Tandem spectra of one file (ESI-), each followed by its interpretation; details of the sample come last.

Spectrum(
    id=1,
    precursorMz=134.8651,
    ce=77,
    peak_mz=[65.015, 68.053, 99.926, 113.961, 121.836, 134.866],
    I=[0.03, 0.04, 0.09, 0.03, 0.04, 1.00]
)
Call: Likely inorganic or metal-containing ion. The spectrum may be mixed. RT 34 s.

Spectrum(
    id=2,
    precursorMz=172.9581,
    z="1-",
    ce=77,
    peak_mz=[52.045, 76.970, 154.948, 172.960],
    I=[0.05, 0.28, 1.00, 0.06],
    ion=["", "CHO2S- (loss of CH4O3S)", "C2H3O4S2- (loss of H2O)", "precursor"]
)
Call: Tentative composition C2H5O5S2-. A better scan would help confirm this. RT 33 s.

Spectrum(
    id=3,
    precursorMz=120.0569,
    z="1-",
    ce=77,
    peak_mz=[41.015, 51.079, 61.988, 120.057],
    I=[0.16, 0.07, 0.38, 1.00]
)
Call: Ion formula C6H6N3-; adduct and structure open. A better scan would help confirm this. RT 35 s.

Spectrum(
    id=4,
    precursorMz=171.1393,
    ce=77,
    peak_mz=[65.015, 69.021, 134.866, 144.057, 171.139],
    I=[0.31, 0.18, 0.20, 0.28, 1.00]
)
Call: Ion C10H19O2-, likely [M-H]- of C10H20O2; structure open. The spectrum may be mixed. RT 34 s.

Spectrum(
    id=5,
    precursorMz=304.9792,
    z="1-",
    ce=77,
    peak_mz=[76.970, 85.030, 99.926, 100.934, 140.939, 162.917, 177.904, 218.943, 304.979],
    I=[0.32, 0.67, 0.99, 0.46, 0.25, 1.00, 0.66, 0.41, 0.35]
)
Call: Likely inorganic or metal-containing ion. RT 32 s.

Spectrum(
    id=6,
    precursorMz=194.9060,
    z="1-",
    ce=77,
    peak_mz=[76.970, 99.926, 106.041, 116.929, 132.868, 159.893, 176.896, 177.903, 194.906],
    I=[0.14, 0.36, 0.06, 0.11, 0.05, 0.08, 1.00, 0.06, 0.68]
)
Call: Likely inorganic or metal-containing ion. RT 35 s.

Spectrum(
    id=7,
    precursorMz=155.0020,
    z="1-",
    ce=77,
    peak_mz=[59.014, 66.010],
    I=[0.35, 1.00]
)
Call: Tentative composition C3H7O5S-. A better scan would help confirm this. RT 35 s.

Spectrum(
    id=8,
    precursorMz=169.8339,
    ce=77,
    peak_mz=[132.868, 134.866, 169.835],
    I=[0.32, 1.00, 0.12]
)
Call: Likely inorganic or metal-containing ion. A better scan would help confirm this. RT 35 s.

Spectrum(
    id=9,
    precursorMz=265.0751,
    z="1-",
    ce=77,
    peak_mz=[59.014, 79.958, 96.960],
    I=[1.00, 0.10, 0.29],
    ion=["C2H3O2-", "", "HO4S- (loss of C10H16O2)"]
)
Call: Tentative composition C10H17O6S-. A better scan would help confirm this. RT 32 s.

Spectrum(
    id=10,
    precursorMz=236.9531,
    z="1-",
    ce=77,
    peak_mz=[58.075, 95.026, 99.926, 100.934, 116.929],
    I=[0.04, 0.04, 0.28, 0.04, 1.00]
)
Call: Likely inorganic or metal-containing ion. A better scan would help confirm this. RT 33 s.

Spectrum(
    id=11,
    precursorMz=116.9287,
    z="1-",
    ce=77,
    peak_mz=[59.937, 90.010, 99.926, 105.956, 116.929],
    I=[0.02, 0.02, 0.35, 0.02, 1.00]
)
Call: Likely inorganic or metal-containing ion. RT 32 s.

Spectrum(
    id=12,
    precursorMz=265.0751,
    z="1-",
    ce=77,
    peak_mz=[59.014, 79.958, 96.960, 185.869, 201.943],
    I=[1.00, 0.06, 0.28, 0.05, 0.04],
    ion=["C2H3O2-", "", "HO4S- (loss of C10H16O2)", "", ""]
)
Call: Tentative composition C10H17O6S-. A better scan would help confirm this. RT 35 s.

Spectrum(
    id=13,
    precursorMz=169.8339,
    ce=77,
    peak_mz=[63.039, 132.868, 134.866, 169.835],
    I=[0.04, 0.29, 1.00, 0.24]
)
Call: Likely inorganic or metal-containing ion. A better scan would help confirm this. RT 32 s.

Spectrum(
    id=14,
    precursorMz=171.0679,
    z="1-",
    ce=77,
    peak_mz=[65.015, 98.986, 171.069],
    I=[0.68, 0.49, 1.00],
    ion=["C3HN2- (loss of C6H6N2)", "", "precursor"]
)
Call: Ion C9H7N4-, likely [M-H]- of C9H8N4; structure open. A better scan would help confirm this. The spectrum may be mixed. RT 35 s.

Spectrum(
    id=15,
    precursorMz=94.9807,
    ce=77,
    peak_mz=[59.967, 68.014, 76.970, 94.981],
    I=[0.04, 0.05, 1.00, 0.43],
    ion=["", "", "CHO2S- (loss of H2O)", "precursor"]
)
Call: Ion CH3O3S-, likely [M-H]- of CH4O3S; structure open. A better scan would help confirm this. RT 33 s.
Candidates for CH4O3S [M-H]-, with the chance of each: Methanesulfonic acid, CS(=O)(=O)O, p=29%; C=S(=O)(O)O, p=5%; hydroxymethanesulfinic acid, O=S(O)CO, p=3%; not listed, p=63%

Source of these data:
Species: Escherichia coli
Acquired on: Thermo Orbitrap Exploris 240
Material: bacterial cell pellet
Time: 4 h
Strain: clinical isolate
Dose: 4x MIC
Title: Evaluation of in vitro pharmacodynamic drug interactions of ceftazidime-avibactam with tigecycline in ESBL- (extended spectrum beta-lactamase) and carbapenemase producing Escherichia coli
